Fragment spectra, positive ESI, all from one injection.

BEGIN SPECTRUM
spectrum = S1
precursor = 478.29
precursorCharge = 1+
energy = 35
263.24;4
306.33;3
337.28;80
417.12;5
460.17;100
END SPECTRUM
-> Ion formula probably C23H45NO7P+. A better scan would help confirm this. Eluted at 2271 s.

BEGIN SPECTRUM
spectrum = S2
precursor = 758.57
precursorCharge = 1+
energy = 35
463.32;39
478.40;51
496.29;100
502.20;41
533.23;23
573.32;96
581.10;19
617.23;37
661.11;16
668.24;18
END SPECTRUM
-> Ion formula probably C42H81NO8P+. A better scan would help confirm this. Eluted at 2328 s.

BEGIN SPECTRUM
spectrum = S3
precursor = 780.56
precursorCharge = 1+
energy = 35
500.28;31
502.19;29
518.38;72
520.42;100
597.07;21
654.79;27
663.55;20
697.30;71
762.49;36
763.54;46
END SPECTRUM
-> Ion formula probably C42H80NNaO8P+. Eluted at 2121 s.

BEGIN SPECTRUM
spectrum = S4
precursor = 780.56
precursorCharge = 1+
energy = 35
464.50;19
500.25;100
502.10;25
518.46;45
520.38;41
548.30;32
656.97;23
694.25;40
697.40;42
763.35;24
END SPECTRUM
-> Ion formula probably C42H80NNaO8P+. This ion alone may not settle the call. Eluted at 2194 s.

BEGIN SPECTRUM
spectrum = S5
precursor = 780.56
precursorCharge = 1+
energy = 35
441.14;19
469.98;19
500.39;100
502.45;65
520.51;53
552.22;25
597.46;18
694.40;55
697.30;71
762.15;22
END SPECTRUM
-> Ion formula probably C42H80NNaO8P+. Eluted at 2189 s.

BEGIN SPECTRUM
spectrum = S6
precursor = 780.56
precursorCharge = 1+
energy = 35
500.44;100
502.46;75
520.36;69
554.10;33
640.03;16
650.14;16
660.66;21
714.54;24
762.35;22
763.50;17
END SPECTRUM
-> Ion formula probably C42H80NNaO8P+. This ion alone may not settle the call. Eluted at 2127 s.

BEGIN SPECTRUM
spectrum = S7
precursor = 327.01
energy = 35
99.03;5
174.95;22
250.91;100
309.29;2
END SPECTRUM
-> Reads as inorganic or metal-containing ion. Estimated probability 0.65. Eluted at 2180 s.

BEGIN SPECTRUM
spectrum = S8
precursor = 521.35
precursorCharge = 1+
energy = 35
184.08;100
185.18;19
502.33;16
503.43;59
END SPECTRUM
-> Ion formula probably C26H51NO7P+. The selected precursor is its M+1 isotope peak. Eluted at 2327 s.

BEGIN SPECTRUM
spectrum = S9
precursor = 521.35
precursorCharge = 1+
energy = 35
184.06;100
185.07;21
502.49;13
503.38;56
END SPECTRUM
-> Ion formula probably C26H51NO7P+. The selected precursor is its M+1 isotope peak. Eluted at 2325 s.

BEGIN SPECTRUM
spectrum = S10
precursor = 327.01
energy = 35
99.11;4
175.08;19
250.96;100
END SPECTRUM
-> Reads as inorganic or metal-containing ion. A better scan would help confirm this. Estimated probability 0.78. Eluted at 2178 s.

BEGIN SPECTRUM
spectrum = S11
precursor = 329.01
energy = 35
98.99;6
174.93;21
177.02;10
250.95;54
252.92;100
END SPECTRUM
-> Reads as inorganic or metal-containing ion. Estimated probability 0.65. Eluted at 2182 s.

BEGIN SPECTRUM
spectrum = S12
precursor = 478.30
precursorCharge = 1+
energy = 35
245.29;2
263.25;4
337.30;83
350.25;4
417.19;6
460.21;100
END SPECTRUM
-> Ion formula probably C23H45NO7P+. A better scan would help confirm this. Eluted at 2264 s.

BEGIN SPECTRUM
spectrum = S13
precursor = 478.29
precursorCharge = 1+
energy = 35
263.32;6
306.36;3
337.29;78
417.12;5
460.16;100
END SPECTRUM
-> Ion formula probably C23H45NO7P+. Eluted at 2266 s.

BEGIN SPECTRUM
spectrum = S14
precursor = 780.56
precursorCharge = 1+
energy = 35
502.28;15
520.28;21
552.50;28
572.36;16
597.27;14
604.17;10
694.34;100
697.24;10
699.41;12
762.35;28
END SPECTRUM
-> Ion formula probably C42H80NNaO8P+. This ion alone may not settle the call. Eluted at 2187 s.

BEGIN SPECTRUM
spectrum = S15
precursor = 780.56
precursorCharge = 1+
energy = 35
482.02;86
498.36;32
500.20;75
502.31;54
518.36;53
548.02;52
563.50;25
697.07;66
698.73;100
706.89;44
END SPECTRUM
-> Ion formula probably C42H80NNaO8P+. This ion alone may not settle the call. Eluted at 2124 s.

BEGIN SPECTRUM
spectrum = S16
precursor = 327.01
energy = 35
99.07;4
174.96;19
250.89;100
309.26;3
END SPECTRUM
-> Reads as inorganic or metal-containing ion. Estimated probability 0.65. Eluted at 2183 s.

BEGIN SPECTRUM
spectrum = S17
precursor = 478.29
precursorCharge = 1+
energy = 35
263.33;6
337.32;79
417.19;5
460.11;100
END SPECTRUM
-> Ion formula probably C23H45NO7P+. A better scan would help confirm this. Eluted at 2268 s.

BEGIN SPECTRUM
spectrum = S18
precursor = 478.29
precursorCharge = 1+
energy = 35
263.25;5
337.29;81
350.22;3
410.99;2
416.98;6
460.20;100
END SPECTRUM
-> Ion formula probably C23H45NO7P+. A better scan would help confirm this. Eluted at 2274 s.

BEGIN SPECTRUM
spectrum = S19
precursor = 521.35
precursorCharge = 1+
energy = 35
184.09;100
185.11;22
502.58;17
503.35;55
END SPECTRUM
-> Ion formula probably C26H51NO7P+. The selected precursor is its M+1 isotope peak. Estimated probability 0.58. Eluted at 2330 s.

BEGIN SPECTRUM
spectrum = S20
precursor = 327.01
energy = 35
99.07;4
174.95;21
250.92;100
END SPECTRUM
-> Reads as inorganic or metal-containing ion. A better scan would help confirm this. Estimated probability 0.78. Eluted at 2173 s.

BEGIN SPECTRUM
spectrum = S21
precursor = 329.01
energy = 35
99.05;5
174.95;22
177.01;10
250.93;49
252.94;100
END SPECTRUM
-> Reads as inorganic or metal-containing ion. Estimated probability 0.80. Eluted at 2178 s.

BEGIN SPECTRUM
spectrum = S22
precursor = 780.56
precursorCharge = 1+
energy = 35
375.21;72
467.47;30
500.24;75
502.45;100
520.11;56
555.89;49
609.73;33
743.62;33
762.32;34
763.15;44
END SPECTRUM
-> Ion formula probably C42H80NNaO8P+. This ion alone may not settle the call. Eluted at 2123 s.

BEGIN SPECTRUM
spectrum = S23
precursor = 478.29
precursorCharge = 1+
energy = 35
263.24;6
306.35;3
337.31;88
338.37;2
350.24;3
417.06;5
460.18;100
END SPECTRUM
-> Ion formula probably C23H45NO7P+. A better scan would help confirm this. Eluted at 2272 s.

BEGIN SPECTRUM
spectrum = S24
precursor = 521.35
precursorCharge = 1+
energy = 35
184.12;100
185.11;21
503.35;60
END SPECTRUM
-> Ion formula probably C26H51NO7P+. The selected precursor is its M+1 isotope peak. Eluted at 2333 s.

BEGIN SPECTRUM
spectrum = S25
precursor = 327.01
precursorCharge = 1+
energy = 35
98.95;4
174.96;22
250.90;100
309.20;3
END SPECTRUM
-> Reads as inorganic or metal-containing ion. Estimated probability 0.65. Eluted at 2175 s.

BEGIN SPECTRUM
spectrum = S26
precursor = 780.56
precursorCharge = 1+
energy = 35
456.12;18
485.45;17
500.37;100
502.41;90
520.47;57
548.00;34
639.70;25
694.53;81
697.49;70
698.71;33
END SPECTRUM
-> Ion formula probably C42H80NNaO8P+. This ion alone may not settle the call. Eluted at 2191 s.

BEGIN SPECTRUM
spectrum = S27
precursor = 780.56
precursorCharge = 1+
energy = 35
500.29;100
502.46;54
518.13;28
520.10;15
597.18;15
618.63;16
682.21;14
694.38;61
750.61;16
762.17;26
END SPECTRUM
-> Ion formula probably C42H80NNaO8P+. This ion alone may not settle the call. Eluted at 2200 s.

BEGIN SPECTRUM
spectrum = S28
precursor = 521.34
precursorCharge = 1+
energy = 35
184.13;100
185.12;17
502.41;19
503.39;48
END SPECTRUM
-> C26H51NO7P+; most likely C26H50NO7P as [M+H]+. No structure assigned. Class: Glycerophospholipids. The selected precursor is its M+1 isotope peak. Estimated probability 0.71. Eluted at 2334 s.

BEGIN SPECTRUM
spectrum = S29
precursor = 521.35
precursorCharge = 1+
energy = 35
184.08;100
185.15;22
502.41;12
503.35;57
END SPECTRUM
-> A weak lead: LPC 18:2, C26H50NO7P, [M+H]+. The selected precursor is its M+1 isotope peak. Estimated probability 0.66. Eluted at 2331 s.

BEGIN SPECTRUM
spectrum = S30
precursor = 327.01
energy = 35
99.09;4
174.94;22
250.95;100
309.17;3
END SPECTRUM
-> Reads as inorganic or metal-containing ion. Estimated probability 0.65. Eluted at 2181 s.

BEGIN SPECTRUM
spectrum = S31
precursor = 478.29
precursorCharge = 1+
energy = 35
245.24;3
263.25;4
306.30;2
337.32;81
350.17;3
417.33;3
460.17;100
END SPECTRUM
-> Ion formula probably C23H45NO7P+. A better scan would help confirm this. Eluted at 2265 s.

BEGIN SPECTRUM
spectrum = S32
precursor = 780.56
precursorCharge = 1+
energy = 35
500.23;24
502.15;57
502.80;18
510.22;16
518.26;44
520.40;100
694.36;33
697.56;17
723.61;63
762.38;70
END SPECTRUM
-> Ion formula probably C42H80NNaO8P+. This ion alone may not settle the call. Eluted at 2192 s.

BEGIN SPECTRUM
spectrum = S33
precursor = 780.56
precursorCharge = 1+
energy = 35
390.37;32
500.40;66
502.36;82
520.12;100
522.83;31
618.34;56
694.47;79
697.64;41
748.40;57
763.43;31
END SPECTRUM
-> Ion formula probably C42H80NNaO8P+. This ion alone may not settle the call. Eluted at 2197 s.

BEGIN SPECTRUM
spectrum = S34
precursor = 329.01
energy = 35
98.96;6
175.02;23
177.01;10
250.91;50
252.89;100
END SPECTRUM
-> Reads as inorganic or metal-containing ion. Estimated probability 0.65. Eluted at 2177 s.

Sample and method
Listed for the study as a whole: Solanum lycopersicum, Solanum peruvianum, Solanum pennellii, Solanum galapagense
Mass spectrometer: LTQ-FT (Thermo Fisher Scientific)
Run details: organism: Solanum habrochaites; cultivar: LA1777; tissue: fruit
Data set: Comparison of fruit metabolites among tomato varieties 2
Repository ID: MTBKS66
